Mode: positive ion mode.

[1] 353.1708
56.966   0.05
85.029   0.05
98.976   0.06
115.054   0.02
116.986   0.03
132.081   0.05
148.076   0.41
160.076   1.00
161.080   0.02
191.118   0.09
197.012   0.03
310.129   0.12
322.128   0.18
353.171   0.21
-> [M+H]+ of C17H24N2O6; a weak lead is CNCCc1c[nH]c2ccc(OC3OC(CO)C(O)C(O)C3O)cc12 or something close to it. Likely class: Organooxygen compounds. (p = 0.62). Collision energy 27.5.
Peaks:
m/z 85.029 C4H5O2+
m/z 132.081 C9H10N+
m/z 148.076 C9H10NO+
m/z 160.076 C10H10NO+ (C7H15NO5 lost)
m/z 191.118 C11H15N2O+ (C6H10O5 lost)
m/z 310.129 C15H20NO6+ (C2H5N lost)
m/z 322.128 C16H20NO6+ (CH5N lost)
m/z 353.171 C17H25N2O6+ (precursor)
Chance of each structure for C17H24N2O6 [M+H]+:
CNCCc1c[nH]c2ccc(OC3OC(CO)C(O)C(O)C3O)cc12 62%
CNCCc1c[nH]c2cc(OC3OC(CO)C(O)C(O)C3O)ccc12 (in silico) 3%
other 35%

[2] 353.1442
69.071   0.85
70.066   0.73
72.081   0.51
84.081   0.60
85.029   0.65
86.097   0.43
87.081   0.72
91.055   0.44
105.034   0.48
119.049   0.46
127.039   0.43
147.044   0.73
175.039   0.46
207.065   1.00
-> Fragments with one fitting formula: 127.039 C6H7O3+, 91.055 C7H7+, 87.081 C5H11O+. Often a marker: 91.055 (benzyl or tropylium); isomers are possible. Formula: undetermined. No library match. Collision energy 27.5.

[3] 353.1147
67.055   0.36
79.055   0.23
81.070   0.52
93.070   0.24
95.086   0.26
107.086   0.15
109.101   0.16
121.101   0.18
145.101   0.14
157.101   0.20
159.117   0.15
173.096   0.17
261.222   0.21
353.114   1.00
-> Best ion formula, uncertain: C19H22KO4+. (p = 0.80). Collision energy 27.5.
Peaks:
m/z 67.055 C5H7+
m/z 79.055 C6H7+
m/z 81.070 C6H9+
m/z 93.070 C7H9+
m/z 95.086 C7H11+
m/z 107.086 C8H11+
m/z 109.101 C8H13+
m/z 121.101 C9H13+
m/z 145.101 C11H13+
m/z 157.101 C12H13+ (C7H9KO4 lost)
m/z 159.117 C12H15+ (C7H7KO4 lost)
m/z 173.096 C12H13O+ (C7H9KO3 lost)
m/z 353.114 C19H22KO4+ (precursor)

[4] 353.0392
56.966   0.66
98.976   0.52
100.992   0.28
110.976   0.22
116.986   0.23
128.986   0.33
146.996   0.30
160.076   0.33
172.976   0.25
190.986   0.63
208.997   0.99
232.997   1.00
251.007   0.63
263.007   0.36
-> Reads as metal adduct ion. (p = 0.87). Collision energy 27.5.

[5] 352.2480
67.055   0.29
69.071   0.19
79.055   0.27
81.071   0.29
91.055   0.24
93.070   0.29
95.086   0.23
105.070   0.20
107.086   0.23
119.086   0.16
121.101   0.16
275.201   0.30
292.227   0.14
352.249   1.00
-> Precursor loses C2H4O2 to 292.227. Fragments with one fitting formula: 121.101 C9H13+, 119.086 C9H11+, 107.086 C8H11+, 105.070 C8H9+, 95.086 C7H11+, 93.070 C7H9+, 91.055 C7H7+. Often a marker: 91.055 (benzyl or tropylium); isomers are possible. Formula: undetermined. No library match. Collision energy 27.5.

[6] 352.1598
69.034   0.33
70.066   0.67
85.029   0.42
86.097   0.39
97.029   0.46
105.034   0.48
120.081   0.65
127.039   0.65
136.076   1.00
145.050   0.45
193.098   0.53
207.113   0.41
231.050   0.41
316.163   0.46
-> Best ion formula, uncertain: C14H26NO9+. (p = 0.61). Collision energy 27.5.
Peaks:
m/z 69.034 C4H5O+
m/z 70.066 C4H8N+
m/z 85.029 C4H5O2+
m/z 86.097 C5H12N+
m/z 97.029 C5H5O2+
m/z 105.034 C7H5O+
m/z 120.081 C8H10N+
m/z 127.039 C6H7O3+
m/z 136.076 C8H10NO+
m/z 145.050 C6H9O4+
Chance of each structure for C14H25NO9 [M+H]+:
COC1OC(COC(=O)CNC(=O)OC(C)(C)C)C(O)C(O)C1O 14%
other 86%

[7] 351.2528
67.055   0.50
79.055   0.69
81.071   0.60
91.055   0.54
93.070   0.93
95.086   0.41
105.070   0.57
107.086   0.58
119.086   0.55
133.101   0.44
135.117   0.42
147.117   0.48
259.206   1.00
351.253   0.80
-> Likely formula C21H34O4 ([M+H]+, ion C21H35O4+). (p = 0.93). Collision energy 27.5.
Peaks:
m/z 67.055 C5H7+
m/z 79.055 C6H7+
m/z 81.071 C6H9+
m/z 91.055 C7H7+
m/z 93.070 C7H9+
m/z 95.086 C7H11+
m/z 105.070 C8H9+
m/z 107.086 C8H11+
m/z 119.086 C9H11+
m/z 133.101 C10H13+
m/z 135.117 C10H15+
m/z 147.117 C11H15+
m/z 259.206 C18H27O+ (C3H8O3 lost)
m/z 351.253 C21H35O4+ (precursor)

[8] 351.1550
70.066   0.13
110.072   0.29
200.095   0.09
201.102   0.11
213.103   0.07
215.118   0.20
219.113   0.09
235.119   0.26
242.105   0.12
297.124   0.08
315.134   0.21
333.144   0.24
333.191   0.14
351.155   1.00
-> Likely formula C17H22N2O6 ([M+H]+, ion C17H23N2O6+). (p = 0.76). Collision energy 27.5.
Peaks:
m/z 70.066 C4H8N+
m/z 200.095 C12H12N2O+•
m/z 201.102 C12H13N2O+ (C5H10O5 lost)
m/z 213.103 C13H13N2O+ (C4H10O5 lost)
m/z 215.118 C13H15N2O+ (C4H8O5 lost)
m/z 219.113 C12H15N2O2+ (C5H8O4 lost)
m/z 235.119 C10H19O6+ (C7H4N2 lost)
m/z 242.105 C14H14N2O2+•
m/z 297.124 C17H17N2O3+ (3 H2O lost)
m/z 315.134 C17H19N2O4+ (2 H2O lost)
m/z 333.144 C17H21N2O5+ (H2O lost)
m/z 351.155 C17H23N2O6+ (precursor)

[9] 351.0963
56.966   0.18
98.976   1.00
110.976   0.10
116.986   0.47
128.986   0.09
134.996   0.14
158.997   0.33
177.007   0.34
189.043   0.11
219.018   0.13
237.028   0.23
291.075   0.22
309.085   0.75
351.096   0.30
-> Probably not a sample metabolite as such: calcium adduct ion, CaC12H23O9+. (p = 0.72). Collision energy 27.5.

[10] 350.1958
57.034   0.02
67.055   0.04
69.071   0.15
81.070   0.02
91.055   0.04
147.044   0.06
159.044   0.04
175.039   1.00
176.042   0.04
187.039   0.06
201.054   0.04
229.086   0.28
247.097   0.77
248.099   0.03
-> Likely formula C19H24O5 ([M+NH4]+, ion C19H28NO5+). (p = 0.78). Collision energy 27.5.
Peaks:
m/z 67.055 C5H7+
m/z 69.071 C5H9+
m/z 91.055 C7H7+
m/z 147.044 C9H7O2+
m/z 175.039 C10H7O3+ (C9H21NO2 lost)
m/z 187.039 C11H7O3+ (C8H21NO2 lost)
m/z 247.097 C14H15O4+ (C5H13NO lost)

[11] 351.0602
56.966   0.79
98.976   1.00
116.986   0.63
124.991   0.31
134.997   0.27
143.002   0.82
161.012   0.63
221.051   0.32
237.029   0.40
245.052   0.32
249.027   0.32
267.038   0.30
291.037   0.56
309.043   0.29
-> Formula: undetermined. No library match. Collision energy 27.5.

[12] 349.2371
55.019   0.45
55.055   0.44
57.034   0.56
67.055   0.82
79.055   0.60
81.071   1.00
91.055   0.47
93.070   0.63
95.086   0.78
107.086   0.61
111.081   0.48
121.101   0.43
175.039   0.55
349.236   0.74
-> Fragments with one fitting formula: 121.101 C9H13+, 111.081 C7H11O+, 107.086 C8H11+, 95.086 C7H11+, 93.070 C7H9+, 91.055 C7H7+. Often a marker: 91.055 (benzyl or tropylium); isomers are possible. Formula: undetermined. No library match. Collision energy 27.5.

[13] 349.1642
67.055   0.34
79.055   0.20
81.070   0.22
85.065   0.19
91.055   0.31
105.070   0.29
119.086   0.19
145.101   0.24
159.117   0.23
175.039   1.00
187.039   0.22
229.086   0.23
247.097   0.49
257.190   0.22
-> Tentatively CC(C)C(=O)Cc1c(OCC(O)C(C)(C)O)ccc2ccc(=O)oc12 (C19H24O6, [M+H]+). Likely class: Coumarins and derivatives. (p = 0.55). Collision energy 27.5.
Peaks:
m/z 67.055 C5H7+
m/z 79.055 C6H7+
m/z 81.070 C6H9+
m/z 85.065 C5H9O+
m/z 91.055 C7H7+
m/z 105.070 C8H9+
m/z 119.086 C9H11+
m/z 145.101 C11H13+
m/z 159.117 C12H15+ (C7H10O6 lost)
m/z 175.039 C10H7O3+ (C9H18O3 lost)
m/z 187.039 C11H7O3+ (C8H18O3 lost)
m/z 229.086 C14H13O3+ (C5H12O3 lost)
m/z 247.097 C14H15O4+ (C5H10O2 lost)
Chance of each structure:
CC(C)C(=O)Cc1c(OCC(O)C(C)(C)O)ccc2ccc(=O)oc12 as [M+H]+ 55%
CC(C)(O)C(O)COc1ccc2ccc(=O)oc2c1CC(O)C(C)(C)O as [M+H-H2O]+ 4%
other 41%

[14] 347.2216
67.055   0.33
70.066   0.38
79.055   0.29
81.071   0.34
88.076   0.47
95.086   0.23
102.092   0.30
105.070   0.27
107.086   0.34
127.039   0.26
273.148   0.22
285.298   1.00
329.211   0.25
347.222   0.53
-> Precursor loses H2O to 329.211. Fragments with one fitting formula: 127.039 C6H7O3+, 107.086 C8H11+, 105.070 C8H9+, 102.092 C5H12NO+, 95.086 C7H11+. Formula: undetermined. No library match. Collision energy 27.5.

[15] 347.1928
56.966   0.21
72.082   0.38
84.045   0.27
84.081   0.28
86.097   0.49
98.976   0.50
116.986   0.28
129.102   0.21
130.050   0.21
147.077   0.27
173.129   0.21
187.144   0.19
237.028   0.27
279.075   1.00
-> Fragments with one fitting formula: 173.129 C8H17N2O2+, 147.077 C5H11N2O3+, 130.050 C5H8NO3+, 129.102 C6H13N2O+. Formula: undetermined. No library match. Collision energy 27.5.

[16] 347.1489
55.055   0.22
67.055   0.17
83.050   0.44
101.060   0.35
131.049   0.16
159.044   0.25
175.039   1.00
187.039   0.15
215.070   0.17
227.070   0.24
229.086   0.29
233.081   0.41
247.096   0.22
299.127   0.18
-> Likely formula C19H22O6 ([M+H]+, ion C19H23O6+). Likely class: Coumarins and derivatives. (p = 0.84). Collision energy 27.5.
Peaks:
m/z 55.055 C4H7+
m/z 67.055 C5H7+
m/z 83.050 C5H7O+
m/z 101.060 C5H9O2+
m/z 131.049 C9H7O+
m/z 159.044 C10H7O2+ (C9H16O4 lost)
m/z 175.039 C10H7O3+ (C9H16O3 lost)
m/z 187.039 C11H7O3+ (C8H16O3 lost)
m/z 215.070 C13H11O3+ (C6H12O3 lost)
m/z 227.070 C14H11O3+ (C5H12O3 lost)
m/z 229.086 C14H13O3+ (C5H10O3 lost)
m/z 233.081 C13H13O4+ (C6H10O2 lost)
m/z 247.096 C14H15O4+ (C5H8O2 lost)

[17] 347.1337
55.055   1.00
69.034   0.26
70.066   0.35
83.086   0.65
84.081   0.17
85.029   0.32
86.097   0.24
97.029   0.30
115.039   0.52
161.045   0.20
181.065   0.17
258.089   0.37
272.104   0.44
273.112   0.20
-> Fragments with one fitting formula: 161.045 C6H9O5+, 115.039 C5H7O3+, 97.029 C5H5O2+, 86.097 C5H12N+. Often a marker: 86.097 (leucine or isoleucine immonium); isomers are possible. Formula: undetermined. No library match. Collision energy 27.5.

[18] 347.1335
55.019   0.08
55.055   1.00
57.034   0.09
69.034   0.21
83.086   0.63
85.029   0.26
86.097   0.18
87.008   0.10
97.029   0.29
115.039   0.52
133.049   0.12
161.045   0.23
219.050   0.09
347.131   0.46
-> Fragments with one fitting formula: 161.045 C6H9O5+, 133.049 C5H9O4+, 115.039 C5H7O3+, 97.029 C5H5O2+, 87.008 C3H3O3+, 86.097 C5H12N+, 85.029 C4H5O2+. Often a marker: 86.097 (leucine or isoleucine immonium); isomers are possible. Formula: undetermined. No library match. Collision energy 27.5.

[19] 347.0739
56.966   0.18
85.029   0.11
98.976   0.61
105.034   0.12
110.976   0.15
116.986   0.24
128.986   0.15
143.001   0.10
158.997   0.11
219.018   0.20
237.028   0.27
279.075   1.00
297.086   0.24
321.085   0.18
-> Probably not a sample metabolite as such: calcium adduct ion, CaC9H20N2O8Na+. (p = 0.52). Collision energy 27.5.

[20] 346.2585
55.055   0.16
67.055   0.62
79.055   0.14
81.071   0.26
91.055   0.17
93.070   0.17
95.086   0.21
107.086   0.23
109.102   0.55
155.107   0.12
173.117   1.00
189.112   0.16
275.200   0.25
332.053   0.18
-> Likely formula C18H32O5 ([M+NH4]+, ion C18H36NO5+). Likely class: Fatty Acyls. (p = 0.84). Collision energy 27.5.
Peaks:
m/z 55.055 C4H7+
m/z 67.055 C5H7+
m/z 79.055 C6H7+
m/z 81.071 C6H9+
m/z 91.055 C7H7+
m/z 93.070 C7H9+
m/z 95.086 C7H11+
m/z 107.086 C8H11+
m/z 109.102 C8H13+
m/z 155.107 C9H15O2+ (C9H21NO3 lost)
m/z 173.117 C9H17O3+ (C9H19NO2 lost)
m/z 189.112 C9H17O4+ (C9H19NO lost)
m/z 275.200 C18H27O2+ (H9NO3 lost)

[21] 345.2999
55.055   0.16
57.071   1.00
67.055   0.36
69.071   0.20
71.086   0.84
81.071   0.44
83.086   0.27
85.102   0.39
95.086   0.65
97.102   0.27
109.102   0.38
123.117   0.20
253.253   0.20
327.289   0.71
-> Likely the lipid MG 17:0 (C20H40O4, [M+H]+). (p = 0.78). Collision energy 27.5.
Peaks:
m/z 55.055 C4H7+
m/z 57.071 C4H9+
m/z 67.055 C5H7+
m/z 69.071 C5H9+
m/z 71.086 C5H11+
m/z 81.071 C6H9+
m/z 83.086 C6H11+
m/z 85.102 C6H13+
m/z 95.086 C7H11+
m/z 97.102 C7H13+
m/z 109.102 C8H13+
m/z 123.117 C9H15+
m/z 253.253 C17H33O+ (C3H8O3 lost)
m/z 327.289 C20H39O3+ (H2O lost)

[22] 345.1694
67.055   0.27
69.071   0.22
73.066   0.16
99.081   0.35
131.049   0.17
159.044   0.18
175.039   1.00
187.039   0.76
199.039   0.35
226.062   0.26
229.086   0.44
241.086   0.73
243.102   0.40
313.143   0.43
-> Likely formula C20H24O5 ([M+H]+, ion C20H25O5+). Likely class: Coumarins and derivatives. (p = 0.84). Collision energy 27.5.
Peaks:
m/z 67.055 C5H7+
m/z 69.071 C5H9+
m/z 73.066 C4H9O+
m/z 99.081 C6H11O+
m/z 131.049 C9H7O+
m/z 159.044 C10H7O2+ (C10H18O3 lost)
m/z 175.039 C10H7O3+ (C10H18O2 lost)
m/z 187.039 C11H7O3+ (C9H18O2 lost)
m/z 199.039 C12H7O3+ (C8H18O2 lost)
m/z 226.062 C14H10O3+•
m/z 229.086 C14H13O3+ (C6H12O2 lost)
m/z 241.086 C15H13O3+ (C5H12O2 lost)
m/z 243.102 C15H15O3+ (C5H10O2 lost)
m/z 313.143 C19H21O4+ (CH4O lost)
Chance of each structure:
COC(C)(C)C(O)COc1ccc2ccc(=O)oc2c1CC(=O)C(C)C as [M+H-H2O]+ 19%
COC(C)(C)C=COc1ccc2ccc(=O)oc2c1CC(=O)C(C)C as [M+H]+ (in silico) 13%
other 68%

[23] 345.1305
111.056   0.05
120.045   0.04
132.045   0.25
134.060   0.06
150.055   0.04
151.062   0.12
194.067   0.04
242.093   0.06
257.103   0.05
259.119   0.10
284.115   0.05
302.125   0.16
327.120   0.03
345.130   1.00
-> Precursor loses H2O to 327.120, HNCO to 302.125. Ranked ion formulas (unconfirmed): C15H17N6O4+ (93% of fragment height). Top candidate: [M+H]+ of C15H16N6O4. If C15H17N6O4+: fragments: 327.120 C15H15N6O3+, 302.125 C14H16N5O3+, 284.115 C14H14N5O2+, 259.119 C13H15N4O2+, 257.103 C13H13N4O2+, 242.093 C13H12N3O2+, 194.067 C7H8N5O2+, 151.062 C6H7N4O+, 150.055 C8H8NO2+, 134.060 C8H8NO+, 132.045 C8H6NO+, 120.045 C7H6NO+, 111.056 C5H7N2O+. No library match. Collision energy 27.5.

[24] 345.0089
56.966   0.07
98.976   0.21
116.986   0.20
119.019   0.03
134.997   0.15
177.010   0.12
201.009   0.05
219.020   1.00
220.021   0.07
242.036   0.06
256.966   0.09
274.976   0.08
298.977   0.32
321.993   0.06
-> Reads as metal adduct ion. (p = 0.54). Collision energy 27.5.

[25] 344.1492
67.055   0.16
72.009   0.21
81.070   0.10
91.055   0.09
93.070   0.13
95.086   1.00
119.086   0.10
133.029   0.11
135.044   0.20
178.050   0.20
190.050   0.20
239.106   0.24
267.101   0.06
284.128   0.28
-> Likely formula C19H21NO5 ([M+H]+, ion C19H22NO5+). (p = 0.77). Collision energy 27.5.
Peaks:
m/z 67.055 C5H7+
m/z 72.009 C2H2NO2+
m/z 81.070 C6H9+
m/z 91.055 C7H7+
m/z 93.070 C7H9+
m/z 95.086 C7H11+
m/z 119.086 C9H11+
m/z 133.029 C8H5O2+
m/z 135.044 C8H7O2+
m/z 178.050 C9H8NO3+ (C10H14O2 lost)
m/z 190.050 C10H8NO3+ (C9H14O2 lost)
m/z 239.106 C16H15O2+ (C3H7NO3 lost)
m/z 267.101 C17H15O3+ (C2H7NO2 lost)
m/z 284.128 C17H18NO3+ (C2H4O2 lost)

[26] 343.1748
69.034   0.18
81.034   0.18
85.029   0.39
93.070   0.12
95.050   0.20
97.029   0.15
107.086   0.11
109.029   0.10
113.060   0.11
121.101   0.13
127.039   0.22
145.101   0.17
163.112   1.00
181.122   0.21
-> Likely formula C17H26O7 ([M+H]+, ion C17H27O7+). (p = 0.75). Collision energy 27.5.
Peaks:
m/z 69.034 C4H5O+
m/z 81.034 C5H5O+
m/z 85.029 C4H5O2+
m/z 93.070 C7H9+
m/z 95.050 C6H7O+
m/z 97.029 C5H5O2+
m/z 107.086 C8H11+
m/z 109.029 C6H5O2+
m/z 113.060 C6H9O2+
m/z 121.101 C9H13+
m/z 127.039 C6H7O3+
m/z 145.101 C11H13+ (C6H14O7 lost)
m/z 163.112 C11H15O+ (C6H12O6 lost)
m/z 181.122 C11H17O2+ (C6H10O5 lost)
Chance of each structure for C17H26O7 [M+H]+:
Jasmolone glucoside, CCC=CCC1=C(C)C(OC2OC(CO)C(O)C(O)C2O)CC1=O 13%
other 87%

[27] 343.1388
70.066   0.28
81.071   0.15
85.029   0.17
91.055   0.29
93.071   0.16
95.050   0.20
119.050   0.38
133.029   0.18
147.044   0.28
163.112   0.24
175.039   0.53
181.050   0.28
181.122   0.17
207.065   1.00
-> Fragments with one fitting formula: 163.112 C11H15O+, 91.055 C7H7+. Often a marker: 91.055 (benzyl or tropylium); isomers are possible. Formula: undetermined. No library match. Collision energy 27.5.

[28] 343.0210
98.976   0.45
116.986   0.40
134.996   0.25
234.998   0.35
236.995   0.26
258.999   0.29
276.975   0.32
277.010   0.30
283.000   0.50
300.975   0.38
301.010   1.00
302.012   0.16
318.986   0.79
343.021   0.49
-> Reads as metal adduct ion. (p = 0.54). Collision energy 27.5.

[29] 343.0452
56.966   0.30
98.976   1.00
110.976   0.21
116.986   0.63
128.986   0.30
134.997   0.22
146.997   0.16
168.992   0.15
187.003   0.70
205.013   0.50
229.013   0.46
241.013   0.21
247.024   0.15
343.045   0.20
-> Probably not a sample metabolite as such: calcium adduct ion, CaC11H15N2O8+. (p = 0.70). Collision energy 27.5.

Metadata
Study organism: Citrus trifoliata
Instrument: Q Exactive
Study: Reference metabolome of Citrus trifoliata, several tissues, redundant spectra removed
